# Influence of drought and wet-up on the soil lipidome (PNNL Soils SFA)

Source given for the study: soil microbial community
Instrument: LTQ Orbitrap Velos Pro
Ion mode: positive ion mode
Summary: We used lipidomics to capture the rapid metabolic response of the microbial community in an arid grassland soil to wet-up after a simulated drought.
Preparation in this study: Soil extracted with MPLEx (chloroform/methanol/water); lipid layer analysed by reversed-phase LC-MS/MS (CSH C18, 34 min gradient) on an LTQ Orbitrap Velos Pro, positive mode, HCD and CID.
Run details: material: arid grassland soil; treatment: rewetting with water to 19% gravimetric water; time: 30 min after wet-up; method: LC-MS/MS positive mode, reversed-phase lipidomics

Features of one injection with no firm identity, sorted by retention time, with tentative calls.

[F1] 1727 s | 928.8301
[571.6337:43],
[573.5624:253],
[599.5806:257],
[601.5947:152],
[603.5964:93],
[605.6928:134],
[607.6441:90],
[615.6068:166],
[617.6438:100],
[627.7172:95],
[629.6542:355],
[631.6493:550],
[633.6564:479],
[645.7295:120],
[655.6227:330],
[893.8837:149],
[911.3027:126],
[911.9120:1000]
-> Best ion formula, uncertain: C59H110NO6+.

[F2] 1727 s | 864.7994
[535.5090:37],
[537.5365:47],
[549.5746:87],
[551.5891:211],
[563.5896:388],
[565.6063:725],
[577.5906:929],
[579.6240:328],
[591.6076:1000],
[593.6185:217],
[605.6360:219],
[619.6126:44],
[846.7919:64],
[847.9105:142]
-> Best ion formula, uncertain: C54H106NO6+.
Assigned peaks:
m/z 577.5906 C39H77O2+
m/z 591.6076 C40H79O2+
m/z 593.6185 C40H81O2+
m/z 846.7919 C54H104NO5+ loss of H2O

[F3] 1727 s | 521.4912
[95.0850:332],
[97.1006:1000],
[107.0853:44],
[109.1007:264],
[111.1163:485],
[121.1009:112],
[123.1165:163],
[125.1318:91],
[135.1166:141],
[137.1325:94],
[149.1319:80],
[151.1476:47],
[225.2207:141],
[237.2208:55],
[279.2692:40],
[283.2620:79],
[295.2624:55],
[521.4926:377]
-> Formula candidates: C34H65O3+ (97% of fragment height). Under C34H65O3+: peaks explained: 295.2624 C19H35O2+, 283.2620 C18H35O2+, 237.2208 C16H29O+, 225.2207 C15H29O+, 151.1476 C11H19+, 149.1319 C11H17+, 137.1325 C10H17+, 135.1166 C10H15+, 125.1318 C9H17+, 123.1165 C9H15+, 121.1009 C9H13+, 111.1163 C8H15+, 109.1007 C8H13+, 107.0853 C8H11+, 97.1006 C7H13+, 95.0850 C7H11+. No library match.

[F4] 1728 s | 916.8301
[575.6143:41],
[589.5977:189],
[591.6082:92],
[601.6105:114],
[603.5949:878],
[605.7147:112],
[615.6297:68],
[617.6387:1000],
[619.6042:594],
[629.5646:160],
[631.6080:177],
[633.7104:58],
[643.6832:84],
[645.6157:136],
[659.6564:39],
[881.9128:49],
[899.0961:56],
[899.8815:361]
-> Best ion formula, uncertain: C58H110NO6+.

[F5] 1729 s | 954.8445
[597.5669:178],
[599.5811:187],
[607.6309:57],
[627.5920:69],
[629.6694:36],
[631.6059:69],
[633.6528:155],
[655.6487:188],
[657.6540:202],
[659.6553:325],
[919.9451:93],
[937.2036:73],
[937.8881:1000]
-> Best ion formula, uncertain: C61H112NO6+. Class: Glycerolipids.
Assigned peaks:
m/z 627.5920 C39H79O5+
m/z 633.6528 C43H85O2+
m/z 657.6540 C45H85O2+

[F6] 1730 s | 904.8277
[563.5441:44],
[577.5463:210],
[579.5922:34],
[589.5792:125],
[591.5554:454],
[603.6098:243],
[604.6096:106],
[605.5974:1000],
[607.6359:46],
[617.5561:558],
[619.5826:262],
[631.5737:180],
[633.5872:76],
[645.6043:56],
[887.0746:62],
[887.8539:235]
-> Best ion formula, uncertain: C57H110NO6+.

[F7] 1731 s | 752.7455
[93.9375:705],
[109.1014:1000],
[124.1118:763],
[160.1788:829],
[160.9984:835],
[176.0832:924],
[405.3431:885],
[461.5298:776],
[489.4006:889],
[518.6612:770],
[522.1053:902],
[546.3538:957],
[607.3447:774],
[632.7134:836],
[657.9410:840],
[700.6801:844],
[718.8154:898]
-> Best ion formula, uncertain: C48H98NO4+. This scan alone may not settle the call.

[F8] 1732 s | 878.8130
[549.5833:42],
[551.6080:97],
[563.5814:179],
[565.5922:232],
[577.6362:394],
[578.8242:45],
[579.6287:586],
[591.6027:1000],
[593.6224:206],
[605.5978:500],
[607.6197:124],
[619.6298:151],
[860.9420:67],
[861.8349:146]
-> Best ion formula, uncertain: C55H108NO6+.
Assigned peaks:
m/z 551.6080 C38H79O+
m/z 565.5922 C38H77O2+
m/z 591.6027 C40H79O2+
m/z 593.6224 C40H81O2+

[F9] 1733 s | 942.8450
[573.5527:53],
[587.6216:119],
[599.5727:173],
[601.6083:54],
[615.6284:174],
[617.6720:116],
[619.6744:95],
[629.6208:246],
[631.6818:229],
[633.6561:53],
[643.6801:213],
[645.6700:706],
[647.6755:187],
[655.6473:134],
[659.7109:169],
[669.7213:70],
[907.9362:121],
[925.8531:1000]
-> Best ion formula, uncertain: C60H112NO6+.

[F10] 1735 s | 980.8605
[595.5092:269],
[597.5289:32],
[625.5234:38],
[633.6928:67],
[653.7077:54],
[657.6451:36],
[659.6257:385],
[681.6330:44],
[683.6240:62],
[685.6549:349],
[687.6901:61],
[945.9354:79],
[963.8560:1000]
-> Best ion formula, uncertain: C63H114NO6+.
Assigned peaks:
m/z 595.5092 C40H67O3+
m/z 963.8560 C63H113NO5+•

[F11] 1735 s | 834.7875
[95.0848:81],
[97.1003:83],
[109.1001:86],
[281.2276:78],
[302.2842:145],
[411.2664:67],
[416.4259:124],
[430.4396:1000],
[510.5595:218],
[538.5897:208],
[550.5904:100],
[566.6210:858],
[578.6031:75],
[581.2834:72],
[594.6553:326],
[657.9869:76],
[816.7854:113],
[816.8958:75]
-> A weak lead: Cer 53:2;O4, C53H103NO5, [M+H]+.
Assigned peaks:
m/z 95.0848 C7H11+
m/z 97.1003 C7H13+
m/z 109.1001 C8H13+
m/z 302.2842 C21H36N+
m/z 416.4259 C29H54N+
m/z 430.4396 C30H56N+
m/z 510.5595 C34H72NO+
m/z 538.5897 C36H76NO+
m/z 550.5904 C37H76NO+
m/z 566.6210 C38H80NO+
m/z 594.6553 C40H84NO+

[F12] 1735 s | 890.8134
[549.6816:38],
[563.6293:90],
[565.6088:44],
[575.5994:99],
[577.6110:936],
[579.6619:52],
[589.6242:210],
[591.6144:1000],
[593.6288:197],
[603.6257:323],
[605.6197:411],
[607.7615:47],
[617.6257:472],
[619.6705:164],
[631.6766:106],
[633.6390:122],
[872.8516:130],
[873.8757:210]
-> Best ion formula, uncertain: C56H108NO6+. This scan alone may not settle the call.

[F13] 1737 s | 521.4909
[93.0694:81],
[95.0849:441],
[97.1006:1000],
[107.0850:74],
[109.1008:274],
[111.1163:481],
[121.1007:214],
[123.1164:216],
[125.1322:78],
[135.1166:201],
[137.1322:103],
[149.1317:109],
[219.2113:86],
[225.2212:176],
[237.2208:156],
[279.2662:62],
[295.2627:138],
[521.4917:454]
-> Formula candidates: C34H65O3+ (96% of fragment height). Under C34H65O3+: peaks explained: 295.2627 C19H35O2+, 279.2662 C19H35O+, 237.2208 C16H29O+, 225.2212 C15H29O+, 149.1317 C11H17+, 137.1322 C10H17+, 135.1166 C10H15+, 125.1322 C9H17+, 123.1164 C9H15+, 121.1007 C9H13+, 111.1163 C8H15+, 109.1008 C8H13+, 107.0850 C8H11+, 97.1006 C7H13+, 95.0849 C7H11+, 93.0694 C7H9+. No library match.

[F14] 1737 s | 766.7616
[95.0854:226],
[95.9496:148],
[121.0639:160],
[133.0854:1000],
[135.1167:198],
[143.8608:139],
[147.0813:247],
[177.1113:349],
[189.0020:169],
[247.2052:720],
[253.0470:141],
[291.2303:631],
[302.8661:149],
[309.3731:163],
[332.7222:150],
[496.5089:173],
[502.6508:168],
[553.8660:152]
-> A weak lead: Cer 49:0;O3, C49H99NO4, [M+H]+. This scan alone may not settle the call.
Assigned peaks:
m/z 95.0854 C7H11+
m/z 121.0639 C8H9O+
m/z 135.1167 C10H15+
m/z 247.2052 C17H27O+
m/z 291.2303 C19H31O2+
m/z 496.5089 C32H66NO2+

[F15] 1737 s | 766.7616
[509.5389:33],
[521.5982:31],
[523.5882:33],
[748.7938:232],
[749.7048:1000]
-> Best ion formula, uncertain: C49H100NO4+. This scan alone may not settle the call. Some main peaks are unassigned, so the spectrum may be mixed.

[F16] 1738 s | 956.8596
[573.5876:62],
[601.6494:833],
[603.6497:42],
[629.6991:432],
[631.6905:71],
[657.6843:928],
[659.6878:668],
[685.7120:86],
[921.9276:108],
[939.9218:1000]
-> Best ion formula, uncertain: C61H114NO6+.

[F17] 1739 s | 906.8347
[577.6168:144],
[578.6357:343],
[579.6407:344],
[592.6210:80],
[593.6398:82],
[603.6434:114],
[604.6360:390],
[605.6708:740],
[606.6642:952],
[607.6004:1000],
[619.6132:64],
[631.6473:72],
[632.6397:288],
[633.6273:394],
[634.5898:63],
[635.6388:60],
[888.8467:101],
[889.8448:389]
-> The ion is C57H110NO6+. Class: Glycerolipids. The selected precursor is its M+2 isotope peak.

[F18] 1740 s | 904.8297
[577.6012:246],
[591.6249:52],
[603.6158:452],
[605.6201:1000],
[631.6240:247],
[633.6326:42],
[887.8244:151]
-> Best ion formula, uncertain: C57H110NO6+.
Assigned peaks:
m/z 605.6201 C41H81O2+
m/z 887.8244 C57H109NO5+•

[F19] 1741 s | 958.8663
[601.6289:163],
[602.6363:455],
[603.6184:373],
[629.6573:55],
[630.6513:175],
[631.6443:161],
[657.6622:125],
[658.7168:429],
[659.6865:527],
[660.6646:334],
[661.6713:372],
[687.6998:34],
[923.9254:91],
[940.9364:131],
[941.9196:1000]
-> Best ion formula, uncertain: C61H114NO6+. The selected precursor is its M+2 isotope peak.

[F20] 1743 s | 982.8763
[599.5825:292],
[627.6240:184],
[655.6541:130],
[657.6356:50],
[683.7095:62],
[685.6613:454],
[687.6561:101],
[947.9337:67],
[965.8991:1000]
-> Best ion formula, uncertain: C63H116NO6+. This scan alone may not settle the call.

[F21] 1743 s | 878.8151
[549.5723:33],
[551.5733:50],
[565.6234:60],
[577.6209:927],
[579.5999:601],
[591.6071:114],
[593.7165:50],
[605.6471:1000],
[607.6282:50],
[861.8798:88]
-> Best ion formula, uncertain: C55H108NO6+. This scan alone may not settle the call.

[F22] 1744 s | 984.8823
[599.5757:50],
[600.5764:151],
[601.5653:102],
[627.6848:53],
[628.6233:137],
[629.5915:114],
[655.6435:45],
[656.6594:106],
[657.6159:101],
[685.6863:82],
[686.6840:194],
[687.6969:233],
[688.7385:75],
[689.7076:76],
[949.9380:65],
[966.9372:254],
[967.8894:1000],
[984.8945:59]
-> Best ion formula, uncertain: C63H116NO6+. The selected precursor is its M+2 isotope peak.

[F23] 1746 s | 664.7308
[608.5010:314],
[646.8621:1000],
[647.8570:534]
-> Reads as inorganic or metal-containing ion.

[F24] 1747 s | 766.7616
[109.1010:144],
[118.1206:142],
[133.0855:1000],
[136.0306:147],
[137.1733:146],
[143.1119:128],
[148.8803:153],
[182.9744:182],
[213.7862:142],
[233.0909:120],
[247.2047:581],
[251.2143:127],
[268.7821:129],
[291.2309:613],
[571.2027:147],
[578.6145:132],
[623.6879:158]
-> Best ion formula, uncertain: C49H100NO4+.
Assigned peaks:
m/z 109.1010 C8H13+
m/z 247.2047 C17H27O+
m/z 291.2309 C19H31O2+

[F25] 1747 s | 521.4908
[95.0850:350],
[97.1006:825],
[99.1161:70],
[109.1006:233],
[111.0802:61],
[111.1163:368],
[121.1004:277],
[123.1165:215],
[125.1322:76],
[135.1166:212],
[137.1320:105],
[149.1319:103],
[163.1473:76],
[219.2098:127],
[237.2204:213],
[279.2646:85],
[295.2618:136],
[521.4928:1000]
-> Formula candidates: C34H65O3+ (94% of fragment height). Under C34H65O3+: peaks explained: 295.2618 C19H35O2+, 237.2204 C16H29O+, 219.2098 C16H27+, 163.1473 C12H19+, 149.1319 C11H17+, 137.1320 C10H17+, 135.1166 C10H15+, 125.1322 C9H17+, 123.1165 C9H15+, 121.1004 C9H13+, 111.1163 C8H15+, 111.0802 C7H11O+, 109.1006 C8H13+, 99.1161 C7H15+, 97.1006 C7H13+, 95.0850 C7H11+. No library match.
